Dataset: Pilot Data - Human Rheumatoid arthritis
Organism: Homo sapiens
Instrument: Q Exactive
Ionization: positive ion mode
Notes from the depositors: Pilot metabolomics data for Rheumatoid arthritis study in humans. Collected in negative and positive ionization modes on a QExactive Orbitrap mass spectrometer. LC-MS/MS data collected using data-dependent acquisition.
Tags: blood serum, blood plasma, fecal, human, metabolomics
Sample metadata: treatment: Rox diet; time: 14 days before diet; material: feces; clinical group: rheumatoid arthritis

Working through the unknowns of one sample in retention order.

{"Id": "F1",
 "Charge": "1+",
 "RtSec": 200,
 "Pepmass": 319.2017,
 "data": {"83.086": 37,"95.086": [54, "C7H11+"],"120.081": 32,"122.096": [64, "C8H12N+"],"126.092": 30,"134.096": [59, "C9H12N+"],"138.091": [172, "C8H12NO+"],"148.075": [58, "C9H10NO+"],"166.086": [80, "C9H12NO2+"],"176.107": 34,"180.102": [315, "C10H14NO2+"],"181.110": 27,"182.118": 39,"194.081": 35,"194.118": [999, "C11H16NO2+"],"259.181": [114, "C16H23N2O+"],"319.199": [113, "C18H27N2O3+ precursor"]}}
Result: Ion formula probably C18H27N2O3+. This ion alone may not settle the call. Confidence 0.63.

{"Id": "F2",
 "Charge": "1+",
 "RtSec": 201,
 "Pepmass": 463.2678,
 "data": {"69.070": [344, "C5H9+"],"107.085": [333, "C8H11+"],"119.086": [393, "C9H11+"],"127.075": [369, "C7H11O2+"],"133.101": [378, "C10H13+"],"135.081": [365, "C9H11O+"],"147.117": [322, "C11H15+"],"149.096": [404, "C10H13O+"],"161.096": [442, "C11H13O+"],"165.091": [313, "C10H13O2+"],"171.117": [378, "C13H15+"],"175.075": [699, "C11H11O2+"],"177.091": [685, "C11H13O2+"],"189.091": [451, "C12H13O2+"],"191.107": [333, "C12H15O2+"],"205.123": [308, "C13H17O2+"],"231.139": [550, "C15H19O2+"],"307.170": 532,"325.180": 394,"363.234": 322,"367.189": [349, "C23H27O4+"],"367.228": [347, "C24H31O3+"],"381.242": [378, "C25H33O3+"],"385.238": [401, "C24H33O4+"],"391.227": [501, "C26H31O3+"],"409.238": [893, "C26H33O4+"],"427.248": [900, "C26H35O5+"],"445.259": [999, "C26H37O6+"]}}
Result: C26H39O7+; most likely C26H38O7 as [M+H]+. No structure assigned. Confidence 0.78.

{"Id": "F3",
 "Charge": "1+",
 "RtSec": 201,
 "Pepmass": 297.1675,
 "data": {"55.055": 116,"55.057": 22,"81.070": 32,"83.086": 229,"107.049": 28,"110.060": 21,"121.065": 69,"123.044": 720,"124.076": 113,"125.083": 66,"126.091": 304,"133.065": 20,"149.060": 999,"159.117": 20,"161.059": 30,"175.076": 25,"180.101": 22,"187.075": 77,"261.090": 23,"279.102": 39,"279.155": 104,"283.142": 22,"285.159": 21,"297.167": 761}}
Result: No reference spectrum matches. No confident formula. Small ions: 126.091 C7H12NO+, 124.076 C7H10NO+, 83.086 C6H11+.

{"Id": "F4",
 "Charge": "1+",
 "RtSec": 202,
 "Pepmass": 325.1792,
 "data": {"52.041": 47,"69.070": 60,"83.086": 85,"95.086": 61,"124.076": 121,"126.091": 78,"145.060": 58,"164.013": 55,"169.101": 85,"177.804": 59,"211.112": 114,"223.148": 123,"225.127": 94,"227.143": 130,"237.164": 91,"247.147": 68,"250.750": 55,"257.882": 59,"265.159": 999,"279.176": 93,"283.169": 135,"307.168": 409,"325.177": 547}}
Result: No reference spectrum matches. No confident formula. Losses from the precursor: C2H2O to 283.169, C2H4O2 to 265.159. Small ions: 126.091 C7H12NO+, 124.076 C7H10NO+, 95.086 C7H11+, 83.086 C6H11+, 69.070 C5H9+.

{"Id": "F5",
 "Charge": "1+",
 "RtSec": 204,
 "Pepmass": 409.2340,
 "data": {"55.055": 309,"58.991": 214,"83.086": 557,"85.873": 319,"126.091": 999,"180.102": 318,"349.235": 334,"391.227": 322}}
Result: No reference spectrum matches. Ranked ion formulas (unconfirmed): C21H33N2O6+ (57% of fragment height). Top candidate: [M+H]+ of C21H32N2O6. If C21H33N2O6+: main product ions: 180.102 C10H14NO2+, 126.091 C7H12NO+, 83.086 C6H11+, 55.055 C4H7+.

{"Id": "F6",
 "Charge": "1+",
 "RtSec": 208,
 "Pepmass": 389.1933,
 "data": {"55.055": [49, "C4H7+"],"74.014": 35,"83.086": [87, "C6H11+"],"106.062": 40,"126.091": 78,"139.022": 47,"143.085": [49, "C11H11+"],"371.183": [108, "C20H28NaO5+"],"389.194": [999, "C20H30NaO6+ precursor"]}}
Result: Ion formula probably C20H30NaO6+. Confidence 0.79.
Chance of each structure for C20H30O6 [M+Na]+: 12% sinularolide A, C=C1C(=O)OC2C(O)C(C)=CCCC(C)=CCCC(O)(CO)C(O)CC12 | 6% CCCCCC(O)C=CC1C(O)CC2OC(=CCCCC(=O)O)C(=O)C21 | 82% something else

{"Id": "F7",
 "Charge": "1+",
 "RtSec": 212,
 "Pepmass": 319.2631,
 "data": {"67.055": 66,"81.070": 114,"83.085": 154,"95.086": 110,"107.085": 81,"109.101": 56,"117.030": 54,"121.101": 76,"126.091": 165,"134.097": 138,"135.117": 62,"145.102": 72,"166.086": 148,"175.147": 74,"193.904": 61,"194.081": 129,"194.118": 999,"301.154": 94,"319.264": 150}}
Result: C21H35O2+; most likely C21H34O2 as [M+H]+. No structure assigned. Some main peaks are unassigned, so the spectrum may be mixed.

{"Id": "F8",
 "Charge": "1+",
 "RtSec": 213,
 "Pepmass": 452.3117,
 "data": {"55.055": [60, "C4H7+"],"63.983": 41,"83.061": [56, "C4H7N2+"],"86.097": [72, "C5H12N+"],"95.060": [72, "C5H7N2+"],"110.071": [450, "C5H8N3+"],"112.087": [85, "C5H10N3+"],"122.026": 50,"126.091": [103, "C7H12NO+"],"156.077": [220, "C6H10N3O2+"],"175.827": 52,"327.137": 58,"406.304": 150,"452.313": [999, "C24H42N3O5+ precursor"]}}
Result: C24H42N3O5+; most likely C24H41N3O5 as [M+H]+. No structure assigned. Class: Carboxylic acids and derivatives. Confidence 0.90.
Chance of each structure for C24H41N3O5 [M+H]+: 12% O=C(O)CCCCCCCCCCCCCCCCC(=O)NC(Cc1cnc[nH]1)C(=O)O (in silico) | 4% O=C(CCCCCCCC1OC1CCCCCCCCO)NC(Cc1cnc[nH]1)C(=O)O (in silico) | 84% something else

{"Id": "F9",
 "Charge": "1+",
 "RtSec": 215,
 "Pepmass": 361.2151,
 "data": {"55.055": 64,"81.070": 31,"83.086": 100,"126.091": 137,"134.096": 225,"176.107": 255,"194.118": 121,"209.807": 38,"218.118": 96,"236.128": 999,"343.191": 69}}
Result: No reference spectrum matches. No confident formula. Small ions: 134.096 C9H12N+, 126.091 C7H12NO+, 83.086 C6H11+, 55.055 C4H7+.

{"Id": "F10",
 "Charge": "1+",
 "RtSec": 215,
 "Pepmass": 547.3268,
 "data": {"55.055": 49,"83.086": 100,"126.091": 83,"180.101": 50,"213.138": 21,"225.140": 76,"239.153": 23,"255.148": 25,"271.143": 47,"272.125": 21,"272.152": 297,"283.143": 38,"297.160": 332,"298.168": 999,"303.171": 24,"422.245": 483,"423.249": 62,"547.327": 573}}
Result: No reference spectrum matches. No confident formula. Small ions: 126.091 C7H12NO+, 83.086 C6H11+.

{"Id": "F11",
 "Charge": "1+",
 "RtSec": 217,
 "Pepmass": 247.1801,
 "data": {"55.055": 40,"83.086": [114, "C6H11+"],"108.081": 22,"121.089": 48,"122.096": [999, "C8H12N+"],"124.087": 190,"126.091": [131, "C7H12NO+"],"247.181": [489, "C15H23N2O+ precursor"]}}
Result: Ion formula probably C15H23N2O+. Confidence 0.74.

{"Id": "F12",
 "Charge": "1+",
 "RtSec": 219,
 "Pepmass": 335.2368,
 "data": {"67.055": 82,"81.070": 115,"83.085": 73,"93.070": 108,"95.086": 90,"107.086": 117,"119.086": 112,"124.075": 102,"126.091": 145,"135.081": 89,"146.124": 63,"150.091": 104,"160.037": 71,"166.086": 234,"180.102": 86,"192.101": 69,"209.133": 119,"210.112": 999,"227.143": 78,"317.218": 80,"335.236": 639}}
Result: Ion formula probably C24H31O+. This ion alone may not settle the call. Some main peaks are unassigned, so the spectrum may be mixed.

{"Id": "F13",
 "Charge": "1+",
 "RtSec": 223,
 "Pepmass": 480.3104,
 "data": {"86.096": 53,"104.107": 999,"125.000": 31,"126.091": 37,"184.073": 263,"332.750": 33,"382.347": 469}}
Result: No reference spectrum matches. No confident formula. Small ions: 104.107 C5H14NO+, 86.096 C5H12N+. Commonly read as 104.107 (choline), though other structures fit.

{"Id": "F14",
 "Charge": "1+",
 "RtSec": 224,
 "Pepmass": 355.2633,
 "data": {"55.083": 50,"81.070": [149, "C6H9+"],"83.086": [74, "C6H11+"],"93.070": [78, "C7H9+"],"95.086": [99, "C7H11+"],"105.070": [91, "C8H9+"],"119.085": [109, "C9H11+"],"121.101": [68, "C9H13+"],"135.093": 63,"135.117": [91, "C10H15+"],"145.101": [131, "C11H13+"],"147.117": [74, "C11H15+"],"159.117": [86, "C12H15+"],"161.134": 108,"173.132": [129, "C13H17+"],"180.103": 78,"199.148": [67, "C15H19+"],"213.164": [94, "C16H21+"],"337.254": 82,"355.263": [999, "C24H35O2+ precursor"]}}
Result: Tentatively CC(CCC(=O)O)C1CCC2C3CC(=O)C4CC(O)CCC4(C)C3CCC12C or a related isomer (C24H38O4, [M+H-2H2O]+). Class: Steroids and steroid derivatives. Confidence 0.62.
Chance of each structure for C24H38O4 [M+H-2H2O]+: 13% CC(CCC(=O)O)C1CCC2C3CC(=O)C4CC(O)CCC4(C)C3CCC12C | 12% 3a,7k-chenodeoxy-cholic-acid, CC(CCC(=O)O)C1CCC2C3C(=O)CC4CC(O)CCC4(C)C3CCC12C | 75% something else

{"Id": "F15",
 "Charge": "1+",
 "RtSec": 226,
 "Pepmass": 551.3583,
 "data": {"55.055": 29,"83.086": [90, "C6H11+"],"122.097": [69, "C8H12N+"],"126.091": [102, "C7H12NO+"],"136.112": [52, "C9H14N+"],"150.091": 23,"166.086": [71, "C9H12NO2+"],"180.101": [51, "C10H14NO2+"],"300.182": 73,"301.191": [999, "C18H25N2O2+"],"303.170": 29,"426.275": [852, "C25H36N3O3+"],"551.359": [749, "C32H47N4O4+ precursor"]}}
Result: Ion formula probably C32H47N4O4+. Confidence 0.50.

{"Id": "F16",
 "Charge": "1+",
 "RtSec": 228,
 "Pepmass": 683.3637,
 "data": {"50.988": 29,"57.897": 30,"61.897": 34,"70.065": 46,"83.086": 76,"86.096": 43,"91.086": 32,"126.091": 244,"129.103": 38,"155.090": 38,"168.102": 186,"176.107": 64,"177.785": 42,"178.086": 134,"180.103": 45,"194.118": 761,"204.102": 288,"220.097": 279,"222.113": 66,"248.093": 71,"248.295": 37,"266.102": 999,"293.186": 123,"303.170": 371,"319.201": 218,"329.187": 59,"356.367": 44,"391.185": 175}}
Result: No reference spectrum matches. No confident formula. Small ions: 168.102 C9H14NO2+, 126.091 C7H12NO+, 83.086 C6H11+.

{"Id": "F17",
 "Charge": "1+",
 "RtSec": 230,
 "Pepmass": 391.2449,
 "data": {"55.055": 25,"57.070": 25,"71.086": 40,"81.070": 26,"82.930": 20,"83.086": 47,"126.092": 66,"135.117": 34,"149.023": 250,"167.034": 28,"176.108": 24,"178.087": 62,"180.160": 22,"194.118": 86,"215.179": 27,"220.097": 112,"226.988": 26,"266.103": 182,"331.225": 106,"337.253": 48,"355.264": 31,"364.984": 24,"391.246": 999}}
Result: Ion formula probably C21H36NaO5+. The call may need more than this one scan.

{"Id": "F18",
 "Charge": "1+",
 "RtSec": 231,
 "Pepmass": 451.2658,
 "data": {"55.055": [20, "C4H7+"],"83.086": [41, "C6H11+"],"95.086": [24, "C7H11+"],"119.981": [23, "C4HNaO3+•"],"121.101": [23, "C9H13+"],"126.091": 49,"171.116": 33,"326.117": 40,"349.234": [198, "C19H34NaO4+"],"373.236": [45, "C21H34NaO4+"],"391.245": [116, "C21H36NaO5+"],"451.267": [999, "C23H40NaO7+ precursor"]}}
Result: C23H40NaO7+; most likely C23H40O7 as [M+Na]+. No structure assigned. This scan alone may not settle the call. Confidence 0.87.

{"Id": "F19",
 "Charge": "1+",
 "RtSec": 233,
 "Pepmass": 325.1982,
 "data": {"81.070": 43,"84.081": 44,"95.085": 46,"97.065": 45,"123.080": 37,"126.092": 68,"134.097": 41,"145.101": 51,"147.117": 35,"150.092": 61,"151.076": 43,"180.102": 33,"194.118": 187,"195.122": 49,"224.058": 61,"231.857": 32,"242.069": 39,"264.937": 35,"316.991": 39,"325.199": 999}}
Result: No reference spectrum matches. No confident formula. Small ions: 147.117 C11H15+, 134.097 C9H12N+, 123.080 C8H11O+, 97.065 C6H9O+, 95.085 C7H11+, 84.081 C5H10N+, 81.070 C6H9+. Commonly read as 84.081 (lysine or pipecolate immonium), though other structures fit.
